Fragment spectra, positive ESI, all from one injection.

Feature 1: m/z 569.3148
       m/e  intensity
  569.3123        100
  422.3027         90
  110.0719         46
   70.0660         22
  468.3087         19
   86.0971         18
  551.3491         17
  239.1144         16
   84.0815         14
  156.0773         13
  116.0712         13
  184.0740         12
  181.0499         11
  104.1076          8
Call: Fragments with one fitting formula: 156.0773 C6H10N3O2+, 116.0712 C5H10NO2+, 104.1076 C5H14NO+, 86.0971 C5H12N+, 84.0815 C5H10N+, 70.0660 C4H8N+. Often a marker: 84.0815 (lysine or pipecolate immonium), 70.0660 (proline immonium); isomers are possible. RT 10.0 min.

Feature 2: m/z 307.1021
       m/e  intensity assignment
  127.0394        100  C6H7O3+
  103.0395         89  C4H7O3+
   85.0291         68  C4H5O2+
  146.0604         54
  307.1054         44 precursor
  290.2121         40
  177.0551         33 C10H9O3+
   99.0447         31  C5H7O2+
  244.2275         26
  145.0499         21  C6H9O4+
   97.0291         20  C5H5O2+
  109.0289         18  C6H5O2+
  261.1028         16
   81.0342         15   C5H5O+
Call: Tentative composition C12H19O9+. RT 10.0 min.

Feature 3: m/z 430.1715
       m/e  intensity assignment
  124.0397        100 C6H6NO2+
  106.0293         55  C6H4NO+
  268.0827         50 C12H14NO6+
  116.0711         47 C5H10NO2+
  340.9727         42
  250.0715         31 C12H12NO5+
   86.0972         28  C5H12N+
  109.0290         25  C6H5O2+
  342.9884         23
   70.0660         23   C4H8N+
  296.9828         21
  197.0386         19
   81.0343         15   C5H5O+
  394.1012         15
Call: Tentative composition C19H28NO10+. RT 10.0 min.

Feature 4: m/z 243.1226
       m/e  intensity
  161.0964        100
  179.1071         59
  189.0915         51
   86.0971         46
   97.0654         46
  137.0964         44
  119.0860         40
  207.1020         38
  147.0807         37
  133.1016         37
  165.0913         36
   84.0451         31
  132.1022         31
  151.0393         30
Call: Precursor loses 2 H2O to 207.1020, 3 H2O to 189.0915, CH2O2 + H2O to 179.1071, C6H10O4 to 97.0654. Fragments with one fitting formula: 133.1016 C10H13+, 119.0860 C9H11+, 97.0654 C6H9O+, 86.0971 C5H12N+, 84.0451 C4H6NO+. Often a marker: 86.0971 (leucine or isoleucine immonium), 84.0451 (glutamate or glutamine fragment); isomers are possible. RT 10.1 min.

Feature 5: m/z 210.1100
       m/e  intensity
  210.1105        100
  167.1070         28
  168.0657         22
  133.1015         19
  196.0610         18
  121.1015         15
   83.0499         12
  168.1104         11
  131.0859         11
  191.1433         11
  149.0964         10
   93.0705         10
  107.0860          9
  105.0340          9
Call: Ion formula C9H17NNaO3+; adduct and structure open. Another ion of the same compound would help confirm this. RT 10.1 min.

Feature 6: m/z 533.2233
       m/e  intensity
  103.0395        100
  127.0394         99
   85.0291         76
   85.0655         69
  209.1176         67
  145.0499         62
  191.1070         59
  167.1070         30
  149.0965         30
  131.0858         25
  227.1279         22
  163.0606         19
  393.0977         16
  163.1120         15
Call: Precursor loses C12H20O10 to 209.1176. Fragments with one fitting formula: 131.0858 C10H11+, 103.0395 C4H7O3+, 85.0655 C5H9O+, 85.0291 C4H5O2+. RT 10.1 min.

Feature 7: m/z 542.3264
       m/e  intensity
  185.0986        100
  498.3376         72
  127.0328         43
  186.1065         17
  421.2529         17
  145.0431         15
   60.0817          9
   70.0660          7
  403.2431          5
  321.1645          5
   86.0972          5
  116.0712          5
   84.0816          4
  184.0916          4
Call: Precursor loses CO2 to 498.3376. Fragments with one fitting formula: 70.0660 C4H8N+, 60.0817 C3H10N+. RT 10.1 min.

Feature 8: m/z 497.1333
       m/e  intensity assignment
   76.0222        100  C2H6NS+
  130.0500         64 C5H8NO3+
  172.0605         47 C7H10NO4+
  148.0393         46 C8H6NO2+
  247.0747         41 C9H15N2O4S+
  275.0697         38 C10H15N2O5S+
  189.0329         31
  179.0487         22 C5H11N2O3S+
  229.0643         21 C9H13N2O3S+
  162.0223         14 C5H8NO3S+
  257.0594          7
  170.0272          7 C7H8NO2S+
  245.0592          5 C9H13N2O4S+
   58.9958          4   C2H3S+
Call: Likely formula C20H24N4O9S ([M+H]+, ion C20H25N4O9S+). RT 10.1 min.

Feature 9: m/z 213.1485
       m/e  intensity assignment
  186.0918        100
  135.1171         50  C10H15+
  149.0964         32 C10H13O+
  168.0811         30
  121.1016         28   C9H13+
   97.0654         25   C6H9O+
  107.0860         23   C8H11+
   93.0705         20    C7H9+
  195.1386         17 C12H19O2+
   81.0706         15    C6H9+
  131.0859         15  C10H11+
  167.1068         15 C10H15O2+
   95.0861         15   C7H11+
  177.1278         14 C12H17O+
Call: Likely formula C12H20O3 ([M+H]+, ion C12H21O3+). RT 10.1 min.

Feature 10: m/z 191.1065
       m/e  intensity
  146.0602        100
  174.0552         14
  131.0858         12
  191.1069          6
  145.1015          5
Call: Ion formula C12H15O2+; adduct and structure open. This scan alone may not settle the call. Much of the strong signal is not assigned to this ion. RT 10.1 min.

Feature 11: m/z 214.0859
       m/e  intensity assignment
  186.0918        100 C12H12NO+
  214.0868         74 precursor
  168.0812         29 C12H10N+
  135.1172         10
  197.1293          9
  167.0724          4
  136.1206          3
  196.0762          3
  121.1015          3
  149.0963          3
   97.0655          3
  139.0759          2
   93.0706          2
  187.0957          2
Call: Likely formula C13H11NO2 ([M+H]+, ion C13H12NO2+). RT 10.2 min.

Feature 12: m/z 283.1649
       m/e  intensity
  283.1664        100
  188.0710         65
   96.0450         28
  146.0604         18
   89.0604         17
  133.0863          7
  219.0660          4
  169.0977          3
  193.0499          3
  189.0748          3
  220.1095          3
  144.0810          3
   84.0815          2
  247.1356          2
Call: Fragments with one fitting formula: 96.0450 C5H6NO+, 89.0604 C4H9O2+. Often a marker: 89.0604 (polyethylene glycol unit); isomers are possible. Candidate ion formulas, none certain: C14H23N2O4+ (score 0.34, explains 85%). RT 10.2 min.

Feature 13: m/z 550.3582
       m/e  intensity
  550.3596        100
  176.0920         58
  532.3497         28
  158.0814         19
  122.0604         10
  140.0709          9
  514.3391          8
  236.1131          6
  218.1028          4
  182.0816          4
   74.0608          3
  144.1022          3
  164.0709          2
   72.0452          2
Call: Precursor loses H2O to 532.3497, 2 H2O to 514.3391. Candidate ion formulas, none certain: C27H52NO10+ (score 0.85, explains 100%). The first would be C27H51NO10 as [M+H]+. If C27H52NO10+: peaks explained: 532.3497 C27H50NO9+, 514.3391 C27H48NO8+, 236.1131 C9H18NO6+, 218.1028 C9H16NO5+, 182.0816 C9H12NO3+, 176.0920 C7H14NO4+, 158.0814 C7H12NO3+, 144.1022 C7H14NO2+, 140.0709 C7H10NO2+, 122.0604 C7H8NO+, 74.0608 C3H8NO+. RT 10.2 min.

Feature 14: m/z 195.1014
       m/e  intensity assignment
  177.0551        100
  135.0808         83  C9H11O+
  195.1015         80 precursor
  149.0965         70 C10H13O+
   93.0705         47    C7H9+
  145.0288         47
  177.0908         43 C11H13O2+
  107.0861         43   C8H11+
  117.0703         37    C9H9+
  121.0652         35   C8H9O+
  131.0859         29  C10H11+
   79.0550         23    C6H7+
  178.0495         21
  153.0550         18  C8H9O3+
Call: Ion formula C11H15O3+; adduct and structure open. RT 10.2 min.

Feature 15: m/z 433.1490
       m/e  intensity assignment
  181.0499        100  C9H9O4+
  221.0812         62 C12H13O4+
  127.0393         52  C6H7O3+
  167.0706         28 C9H11O3+
  249.0761         15 C13H13O5+
  271.0605         13 C15H11O5+
  193.0864         13 C11H13O3+
  403.1397         12 C21H23O8+
  107.0496          7   C7H7O+
  123.0558          6
  146.0815          6
  161.0600          5 C10H9O2+
  183.0654          5 C9H11O4+
   70.0660          5
Call: Likely formula C22H24O9 ([M+H]+, ion C22H25O9+). RT 10.2 min.
Ranked candidates: COc1cc(C2OC(=O)C3C(c4cc(OC)c(O)c(OC)c4)OCC23)cc(OC)c1O as [M+H]+ (in silico), p=0.08; COc1cc(C2OC(O)C3C(c4cc(OC)c(O)c(OC)c4)OC(O)C23)cc(OC)c1O as [M+H-H2O]+, p=0.05; something else, p=0.87

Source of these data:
Source: Mus musculus
Acquired on: Q-Exactive
Study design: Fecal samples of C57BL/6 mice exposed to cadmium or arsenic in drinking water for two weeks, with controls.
Sample: method: nanoLC Q-Exactive positive DDA; material: feces; time: 2 weeks exposure; strain: C57BL/6; medium: drinking water
Data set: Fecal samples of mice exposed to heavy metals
